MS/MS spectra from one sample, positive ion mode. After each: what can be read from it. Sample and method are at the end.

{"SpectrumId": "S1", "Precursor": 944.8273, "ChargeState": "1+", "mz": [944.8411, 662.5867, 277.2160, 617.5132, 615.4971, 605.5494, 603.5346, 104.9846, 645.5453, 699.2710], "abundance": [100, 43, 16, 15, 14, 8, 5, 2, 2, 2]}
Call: Tentative composition C59H110NO7+. A better scan would help confirm this. Estimated probability 0.78. Observed at 673 s. Collision energy 35.
Peak assignments: 617.5132 C39H69O5+; 615.4971 C39H67O5+; 605.5494 C39H73O4+; 603.5346 C39H71O4+; 277.2160 C18H29O2+

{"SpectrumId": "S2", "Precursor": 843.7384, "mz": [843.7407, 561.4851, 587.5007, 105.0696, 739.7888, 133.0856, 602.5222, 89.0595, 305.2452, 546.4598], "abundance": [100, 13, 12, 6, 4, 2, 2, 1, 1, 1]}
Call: Likely formula C52H100O6 ([M+Na]+, ion C52H100NaO6+). This ion alone may not settle the call. Estimated probability 0.81. The spectrum may be mixed. Observed at 676 s. Collision energy 35.
Peak assignments: 843.7407 precursor; 587.5007 C36H68NaO4+; 305.2452 C18H34NaO2+; 105.0696 C8H9+

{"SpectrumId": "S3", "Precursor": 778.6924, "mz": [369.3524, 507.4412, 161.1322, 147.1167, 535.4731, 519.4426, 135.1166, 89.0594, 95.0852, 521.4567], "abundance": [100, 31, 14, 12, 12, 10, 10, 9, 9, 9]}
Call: Likely formula C48H88O6 ([M+NH4]+, ion C48H92NO6+). Class: Glycerolipids. Estimated probability 0.91. The spectrum may be mixed. Observed at 676 s. Collision energy 35.
Peak assignments: 535.4731 C34H63O4+; 521.4567 C33H61O4+; 507.4412 C32H59O4+; 369.3524 C27H45+; 161.1322 C12H17+; 147.1167 C11H15+; 135.1166 C10H15+; 95.0852 C7H11+

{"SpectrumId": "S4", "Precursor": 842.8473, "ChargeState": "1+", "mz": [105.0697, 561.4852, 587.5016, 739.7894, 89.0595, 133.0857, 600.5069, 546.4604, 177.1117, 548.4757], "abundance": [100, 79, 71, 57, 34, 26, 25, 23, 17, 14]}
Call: Small ions: 105.0697 C8H9+, 89.0595 C4H9O2+. Observed at 675 s. Collision energy 35.

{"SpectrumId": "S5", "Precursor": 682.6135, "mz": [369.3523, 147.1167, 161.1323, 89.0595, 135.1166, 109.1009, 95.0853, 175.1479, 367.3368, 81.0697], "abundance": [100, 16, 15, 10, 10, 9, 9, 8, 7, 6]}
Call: Likely the lipid CE 18:2;O (C45H76O3, [M+NH4]+). Estimated probability 0.85. The spectrum may be mixed. Observed at 675 s. Collision energy 35.
Peak assignments: 369.3523 C27H45+; 367.3368 C27H43+; 175.1479 C13H19+; 161.1323 C12H17+; 147.1167 C11H15+; 135.1166 C10H15+; 109.1009 C8H13+; 95.0853 C7H11+; 81.0697 C6H9+

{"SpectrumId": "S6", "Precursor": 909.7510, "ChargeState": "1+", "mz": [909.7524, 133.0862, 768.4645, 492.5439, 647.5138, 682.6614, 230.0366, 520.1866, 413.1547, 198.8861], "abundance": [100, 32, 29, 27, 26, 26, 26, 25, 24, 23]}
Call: Composition C56H102NaO7+; not identified further. This ion alone may not settle the call. The spectrum may be mixed. Observed at 678 s. Collision energy 35.

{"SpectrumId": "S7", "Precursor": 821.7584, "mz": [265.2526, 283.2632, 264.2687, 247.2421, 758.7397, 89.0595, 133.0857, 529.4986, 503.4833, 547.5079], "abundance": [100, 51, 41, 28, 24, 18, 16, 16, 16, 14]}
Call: Tentative composition C52H101O6+. Estimated probability 0.70. Observed at 678 s. Collision energy 35.
Peak assignments: 547.5079 C36H67O3+; 503.4833 C34H63O2+; 283.2632 C18H35O2+; 265.2526 C18H33O+; 247.2421 C18H31+

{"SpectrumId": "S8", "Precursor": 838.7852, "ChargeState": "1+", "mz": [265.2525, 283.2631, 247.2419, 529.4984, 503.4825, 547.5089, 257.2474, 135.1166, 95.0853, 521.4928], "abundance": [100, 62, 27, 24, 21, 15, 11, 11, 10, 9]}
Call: [M+NH4]+ of C52H100O6; a weak lead is 9-(9-hexadecanoyloxyoctadecanoyloxy)octadecanoic acid, CCCCCCCCCCCCCCCC(=O)OC(CCCCCCCCC)CCCCCCCC(=O)OC(CCCCCCCCC)CCCCCCCC(=O)O or something close to it. Estimated probability 0.52. Observed at 678 s. Collision energy 35.
Peak assignments: 521.4928 C34H65O3+; 283.2631 C18H35O2+; 265.2525 C18H33O+; 257.2474 C16H33O2+; 247.2419 C18H31+; 135.1166 C10H15+; 95.0853 C7H11+
Chance of each structure for C52H100O6 [M+NH4]+: 9-(9-hexadecanoyloxyoctadecanoyloxy)octadecanoic acid, CCCCCCCCCCCCCCCC(=O)OC(CCCCCCCCC)CCCCCCCC(=O)OC(CCCCCCCCC)CCCCCCCC(=O)O: 0.11; none of these: 0.89

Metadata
Source: Homo sapiens
Acquired on: Obitrap ID-X Tribrid
Study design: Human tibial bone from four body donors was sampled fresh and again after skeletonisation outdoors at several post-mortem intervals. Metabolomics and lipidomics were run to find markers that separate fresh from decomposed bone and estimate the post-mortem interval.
Material: tibial bone
Decomposition stage: Skeletonised
Time: 834 days post-mortem
Method: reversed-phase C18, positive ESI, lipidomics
Clinical group: deceased body donor
Title: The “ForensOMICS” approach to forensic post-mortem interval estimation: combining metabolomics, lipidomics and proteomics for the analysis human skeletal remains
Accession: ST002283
